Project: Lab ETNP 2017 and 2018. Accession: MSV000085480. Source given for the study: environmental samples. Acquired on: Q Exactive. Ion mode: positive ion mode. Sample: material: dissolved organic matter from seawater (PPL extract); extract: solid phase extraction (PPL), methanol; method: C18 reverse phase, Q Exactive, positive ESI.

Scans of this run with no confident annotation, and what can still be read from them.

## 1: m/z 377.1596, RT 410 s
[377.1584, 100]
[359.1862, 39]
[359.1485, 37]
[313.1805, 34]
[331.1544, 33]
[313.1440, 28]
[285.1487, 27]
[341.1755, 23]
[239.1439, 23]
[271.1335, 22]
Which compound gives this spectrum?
Losses from the precursor: H2O to 359.1485, CH2O2 to 331.1544, CH2O2 + H2O to 313.1440. Fragment formulas: 359.1485 C20H23O6+, 331.1544 C19H23O5+, 313.1440 C19H21O4+, 285.1487 C18H21O3+. Composition C20H25O7+; not identified further. Confidence 1.00.

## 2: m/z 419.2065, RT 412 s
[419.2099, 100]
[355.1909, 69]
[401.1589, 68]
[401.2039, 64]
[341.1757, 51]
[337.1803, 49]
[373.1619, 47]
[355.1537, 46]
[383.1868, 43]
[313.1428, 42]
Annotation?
Losses from the precursor: 2 H2O to 383.1868, CH2O2 + H2O to 355.1909. Fragment formulas: 355.1909 C22H27O4+, 341.1757 C21H25O4+. Ion formula probably C23H31O7+. Confidence 0.82.

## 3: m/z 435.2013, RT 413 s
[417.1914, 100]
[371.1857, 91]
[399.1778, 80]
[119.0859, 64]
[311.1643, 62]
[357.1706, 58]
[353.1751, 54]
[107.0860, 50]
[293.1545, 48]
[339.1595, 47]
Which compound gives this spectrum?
Losses from the precursor: H2O to 417.1914, CH2O2 + H2O to 371.1857. Peaks explained: 417.1914 C23H29O7+, 371.1857 C22H27O5+, 119.0859 C9H11+. Ion C23H31O8+, likely [M+H]+ of C23H30O8; structure open. Confidence 0.82.

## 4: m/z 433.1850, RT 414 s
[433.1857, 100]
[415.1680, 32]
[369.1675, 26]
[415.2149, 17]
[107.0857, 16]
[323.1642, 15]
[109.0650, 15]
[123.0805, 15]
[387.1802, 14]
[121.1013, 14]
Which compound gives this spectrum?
Losses from the precursor: CH2O2 to 387.1802. Ion formula probably C23H29O8+. A better scan would help confirm this. Confidence 0.87.

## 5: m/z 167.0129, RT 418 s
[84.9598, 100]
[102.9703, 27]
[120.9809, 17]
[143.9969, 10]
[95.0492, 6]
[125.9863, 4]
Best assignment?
Reads as inorganic or metal-containing ion. Confidence 0.80.

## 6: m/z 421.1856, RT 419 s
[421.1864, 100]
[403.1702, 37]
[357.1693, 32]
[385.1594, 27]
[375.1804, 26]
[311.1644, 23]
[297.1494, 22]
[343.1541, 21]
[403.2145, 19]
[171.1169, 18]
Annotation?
Losses from the precursor: CH2O2 to 375.1804, CH2O2 + H2O to 357.1693. Assigned ions: 375.1804 C21H27O6+, 357.1693 C21H25O5+, 343.1541 C20H23O5+, 311.1644 C20H23O3+, 297.1494 C19H21O3+, 171.1169 C13H15+. Ion C22H29O8+, likely [M+H]+ of C22H28O8; structure open. Confidence 0.86.
Ranked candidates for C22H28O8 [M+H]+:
  CC1CC12C(=O)C1=C(C(=O)C2O)C2(C)CCCC(C)(CC(=O)O)C2C(O)C1OC=O (0.10)
  not listed (0.90)

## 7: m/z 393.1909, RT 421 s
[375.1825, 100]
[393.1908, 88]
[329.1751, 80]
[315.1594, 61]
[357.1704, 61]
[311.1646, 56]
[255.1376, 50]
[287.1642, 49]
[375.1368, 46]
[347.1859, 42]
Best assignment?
Losses from the precursor: 2 H2O to 357.1704, CH2O2 to 347.1859, CH2O2 + H2O to 329.1751. Fragments: 357.1704 C21H25O5+, 329.1751 C20H25O4+, 315.1594 C19H23O4+. Ion C21H29O7+, likely [M+H]+ of C21H28O7; structure open. Confidence 0.86.

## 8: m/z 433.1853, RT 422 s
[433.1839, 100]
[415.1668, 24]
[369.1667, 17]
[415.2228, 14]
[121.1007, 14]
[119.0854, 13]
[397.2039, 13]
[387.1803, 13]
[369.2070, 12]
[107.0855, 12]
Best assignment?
Losses from the precursor: CH2O2 to 387.1803. Ion C23H29O8+, likely [M+H]+ of C23H28O8; structure open. A better scan would help confirm this. Confidence 0.76.

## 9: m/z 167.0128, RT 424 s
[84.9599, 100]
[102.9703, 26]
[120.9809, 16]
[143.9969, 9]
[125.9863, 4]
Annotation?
Reads as inorganic or metal-containing ion. Confidence 0.80.

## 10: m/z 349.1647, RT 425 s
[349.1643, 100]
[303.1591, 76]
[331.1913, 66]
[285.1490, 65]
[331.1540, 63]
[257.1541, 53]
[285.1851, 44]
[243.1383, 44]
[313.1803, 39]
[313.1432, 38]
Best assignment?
Losses from the precursor: H2O to 331.1540, 2 H2O to 313.1432, CH2O2 to 303.1591, CH2O2 + H2O to 285.1490. Assigned ions: 331.1540 C19H23O5+, 303.1591 C18H23O4+, 285.1490 C18H21O3+. Ion C19H25O6+, likely [M+H]+ of C19H24O6; structure open. Confidence 0.87.

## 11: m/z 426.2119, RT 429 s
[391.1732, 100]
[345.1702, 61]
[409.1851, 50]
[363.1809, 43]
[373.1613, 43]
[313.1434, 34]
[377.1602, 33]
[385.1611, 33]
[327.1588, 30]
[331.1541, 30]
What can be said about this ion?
Losses from the precursor: NH3 to 409.1851. Fragment formulas: 409.1851 C21H29O8+, 377.1602 C20H25O7+, 363.1809 C20H27O6+, 345.1702 C20H25O5+, 327.1588 C20H23O4+, 313.1434 C19H21O4+. Ion C21H32NO8+, likely [M+NH4]+ of C21H28O8; structure open. Confidence 0.95.

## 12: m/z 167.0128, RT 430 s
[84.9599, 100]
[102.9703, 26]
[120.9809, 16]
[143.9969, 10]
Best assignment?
Reads as inorganic or metal-containing ion. Confidence 0.80.

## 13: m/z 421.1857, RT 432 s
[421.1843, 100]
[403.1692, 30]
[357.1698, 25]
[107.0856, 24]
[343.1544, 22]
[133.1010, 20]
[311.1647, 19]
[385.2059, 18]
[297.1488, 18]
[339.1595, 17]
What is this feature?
Losses from the precursor: CH2O2 + H2O to 357.1698. Fragments: 357.1698 C21H25O5+, 343.1544 C20H23O5+, 107.0856 C8H11+. Ion formula probably C22H29O8+. Confidence 0.81.

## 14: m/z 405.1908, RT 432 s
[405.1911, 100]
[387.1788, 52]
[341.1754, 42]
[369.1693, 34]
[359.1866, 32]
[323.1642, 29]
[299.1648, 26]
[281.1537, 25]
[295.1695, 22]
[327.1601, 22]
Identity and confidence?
Losses from the precursor: 2 H2O to 369.1693, CH2O2 to 359.1866, CH2O2 + H2O to 341.1754. Fragment formulas: 369.1693 C22H25O5+, 341.1754 C21H25O4+. Ion C22H29O7+, likely [M+H]+ of C22H28O7; structure open. Confidence 0.82.

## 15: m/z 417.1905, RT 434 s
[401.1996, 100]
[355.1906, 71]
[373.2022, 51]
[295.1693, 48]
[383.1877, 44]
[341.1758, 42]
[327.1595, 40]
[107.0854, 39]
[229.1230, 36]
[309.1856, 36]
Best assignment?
Fragment formulas: 373.2022 C22H29O5+, 355.1906 C22H27O4+. Ion formula probably C23H29O7+. Confidence 0.54.

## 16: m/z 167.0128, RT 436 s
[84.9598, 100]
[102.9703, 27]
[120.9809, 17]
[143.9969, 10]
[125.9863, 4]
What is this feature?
Reads as inorganic or metal-containing ion. Confidence 0.80.

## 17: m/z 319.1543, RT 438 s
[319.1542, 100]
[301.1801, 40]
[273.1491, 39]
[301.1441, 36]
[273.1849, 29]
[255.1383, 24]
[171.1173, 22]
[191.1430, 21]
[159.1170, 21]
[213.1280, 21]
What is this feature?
Losses from the precursor: H2O to 301.1441, CH2O2 to 273.1491, CH2O2 + H2O to 255.1383. Main product ions: 301.1441 C18H21O4+, 273.1491 C17H21O3+. Composition C18H23O5+; not identified further. Confidence 1.00.

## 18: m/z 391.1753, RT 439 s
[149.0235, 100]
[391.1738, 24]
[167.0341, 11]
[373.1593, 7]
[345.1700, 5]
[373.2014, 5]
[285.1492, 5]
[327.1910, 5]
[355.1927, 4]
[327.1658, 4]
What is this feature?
Peaks explained: 345.1700 C20H25O5+, 285.1492 C18H21O3+, 167.0341 C8H7O4+, 149.0235 C8H5O3+. Ion C21H27O7+, likely [M+H]+ of C21H26O7; structure open. Confidence 0.82.

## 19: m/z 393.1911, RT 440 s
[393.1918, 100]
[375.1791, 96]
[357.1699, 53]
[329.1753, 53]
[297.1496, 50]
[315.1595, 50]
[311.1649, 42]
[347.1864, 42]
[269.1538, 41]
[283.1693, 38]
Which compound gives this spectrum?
Losses from the precursor: 2 H2O to 357.1699, CH2O2 to 347.1864, CH2O2 + H2O to 329.1753. Assigned ions: 357.1699 C21H25O5+, 329.1753 C20H25O4+, 315.1595 C19H23O4+, 297.1496 C19H21O3+. Ion C21H29O7+, likely [M+H]+ of C21H28O7; structure open. Class: Prenol lipids. Confidence 0.86.

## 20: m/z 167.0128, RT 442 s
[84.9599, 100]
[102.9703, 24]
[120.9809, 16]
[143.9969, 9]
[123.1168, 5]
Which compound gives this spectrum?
Reads as inorganic or metal-containing ion. Confidence 0.80.

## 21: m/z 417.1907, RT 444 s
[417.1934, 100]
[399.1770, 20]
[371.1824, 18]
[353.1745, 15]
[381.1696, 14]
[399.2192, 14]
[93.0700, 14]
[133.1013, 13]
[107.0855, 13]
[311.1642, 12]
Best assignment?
Losses from the precursor: 2 H2O to 381.1696, CH2O2 + H2O to 353.1745. Ion formula probably C23H29O7+. A better scan would help confirm this. Confidence 0.88.

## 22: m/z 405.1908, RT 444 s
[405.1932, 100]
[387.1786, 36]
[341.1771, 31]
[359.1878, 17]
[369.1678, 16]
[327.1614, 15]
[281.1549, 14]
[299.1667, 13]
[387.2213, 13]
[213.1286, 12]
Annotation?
Composition C22H29O7+; not identified further. A better scan would help confirm this.

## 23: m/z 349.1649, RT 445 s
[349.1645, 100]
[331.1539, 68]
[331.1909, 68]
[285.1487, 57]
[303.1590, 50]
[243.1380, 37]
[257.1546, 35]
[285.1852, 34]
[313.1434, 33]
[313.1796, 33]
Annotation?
Losses from the precursor: H2O to 331.1539, 2 H2O to 313.1434, CH2O2 to 303.1590, CH2O2 + H2O to 285.1487. Main product ions: 331.1539 C19H23O5+, 303.1590 C18H23O4+, 285.1487 C18H21O3+, 243.1380 C16H19O2+. Ion C19H25O6+, likely [M+H]+ of C19H24O6; structure open. Confidence 0.87.

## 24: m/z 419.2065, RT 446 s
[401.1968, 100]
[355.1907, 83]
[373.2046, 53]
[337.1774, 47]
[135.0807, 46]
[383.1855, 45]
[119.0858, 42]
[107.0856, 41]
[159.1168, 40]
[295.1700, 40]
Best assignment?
Losses from the precursor: H2O to 401.1968, 2 H2O to 383.1855, CH2O2 + H2O to 355.1907. Fragments: 401.1968 C23H29O6+, 383.1855 C23H27O5+, 355.1907 C22H27O4+, 135.0807 C9H11O+. Ion C23H31O7+, likely [M+H]+ of C23H30O7; structure open. Confidence 0.71.

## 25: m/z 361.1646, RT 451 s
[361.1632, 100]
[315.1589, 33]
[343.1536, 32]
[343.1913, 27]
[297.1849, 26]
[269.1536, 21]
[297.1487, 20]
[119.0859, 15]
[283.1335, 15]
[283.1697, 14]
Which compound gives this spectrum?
Losses from the precursor: H2O to 343.1536, CH2O2 to 315.1589, CH2O2 + H2O to 297.1487. Fragments: 343.1536 C20H23O5+, 315.1589 C19H23O4+. Ion C20H25O6+, likely [M+H]+ of C20H24O6; structure open. Confidence 0.87.

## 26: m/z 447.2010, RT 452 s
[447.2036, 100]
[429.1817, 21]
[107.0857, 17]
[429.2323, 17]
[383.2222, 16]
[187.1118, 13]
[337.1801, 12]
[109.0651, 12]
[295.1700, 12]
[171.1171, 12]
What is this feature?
Fragments: 337.1801 C22H25O3+, 187.1118 C13H15O+, 109.0651 C7H9O+, 107.0857 C8H11+. Ion formula probably C24H31O8+. Confidence 0.80.

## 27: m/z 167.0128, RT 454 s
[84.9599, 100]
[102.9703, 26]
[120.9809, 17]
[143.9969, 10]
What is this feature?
Reads as inorganic or metal-containing ion. Confidence 0.80.

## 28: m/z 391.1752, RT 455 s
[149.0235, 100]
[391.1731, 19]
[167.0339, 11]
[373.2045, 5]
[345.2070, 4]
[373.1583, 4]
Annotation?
Assigned ions: 167.0339 C8H7O4+, 149.0235 C8H5O3+. Ion C21H27O7+, likely [M+H]+ of C21H26O7; structure open. Confidence 0.81.

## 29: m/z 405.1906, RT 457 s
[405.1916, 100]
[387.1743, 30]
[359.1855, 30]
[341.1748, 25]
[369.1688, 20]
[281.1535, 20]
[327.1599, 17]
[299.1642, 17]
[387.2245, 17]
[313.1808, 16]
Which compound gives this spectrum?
Losses from the precursor: 2 H2O to 369.1688, CH2O2 to 359.1855, CH2O2 + H2O to 341.1748. Main product ions: 359.1855 C21H27O5+, 341.1748 C21H25O4+. Ion C22H29O7+, likely [M+H]+ of C22H28O7; structure open. Confidence 0.85.

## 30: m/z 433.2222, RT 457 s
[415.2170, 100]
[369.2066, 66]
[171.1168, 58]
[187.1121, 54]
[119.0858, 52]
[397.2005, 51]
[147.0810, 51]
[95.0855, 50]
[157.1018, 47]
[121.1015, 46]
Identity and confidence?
Losses from the precursor: 2 H2O to 397.2005, CH2O2 + H2O to 369.2066. Ion C24H33O7+, likely [M+H]+ of C24H32O7; structure open. Confidence 0.83.

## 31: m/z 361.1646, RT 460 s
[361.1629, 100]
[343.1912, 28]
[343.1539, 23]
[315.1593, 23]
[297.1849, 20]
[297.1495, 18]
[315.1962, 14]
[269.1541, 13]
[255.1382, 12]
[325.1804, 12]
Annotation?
Losses from the precursor: H2O to 343.1539, CH2O2 to 315.1593, CH2O2 + H2O to 297.1495. Fragment formulas: 343.1539 C20H23O5+, 315.1593 C19H23O4+, 297.1495 C19H21O3+, 269.1541 C18H21O2+. Ion C20H25O6+, likely [M+H]+ of C20H24O6; structure open. Confidence 0.85.

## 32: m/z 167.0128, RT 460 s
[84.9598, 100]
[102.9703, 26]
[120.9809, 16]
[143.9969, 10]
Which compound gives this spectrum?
Reads as inorganic or metal-containing ion. Confidence 0.80.

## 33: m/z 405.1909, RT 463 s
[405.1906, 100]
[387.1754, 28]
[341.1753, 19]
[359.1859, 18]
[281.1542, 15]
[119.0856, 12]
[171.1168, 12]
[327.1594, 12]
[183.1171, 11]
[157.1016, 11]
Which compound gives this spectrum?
Losses from the precursor: CH2O2 to 359.1859, CH2O2 + H2O to 341.1753. Ion C22H29O7+, likely [M+H]+ of C22H28O7; structure open. Confidence 0.85.

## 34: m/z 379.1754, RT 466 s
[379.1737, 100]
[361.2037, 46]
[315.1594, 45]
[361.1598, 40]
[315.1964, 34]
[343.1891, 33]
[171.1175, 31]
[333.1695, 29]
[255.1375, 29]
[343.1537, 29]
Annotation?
Losses from the precursor: 2 H2O to 343.1537, CH2O2 to 333.1695, CH2O2 + H2O to 315.1594. Main product ions: 343.1537 C20H23O5+, 333.1695 C19H25O5+, 315.1594 C19H23O4+, 255.1375 C17H19O2+, 171.1175 C13H15+. Ion C20H27O7+, likely [M+H]+ of C20H26O7; structure open. Confidence 0.92.
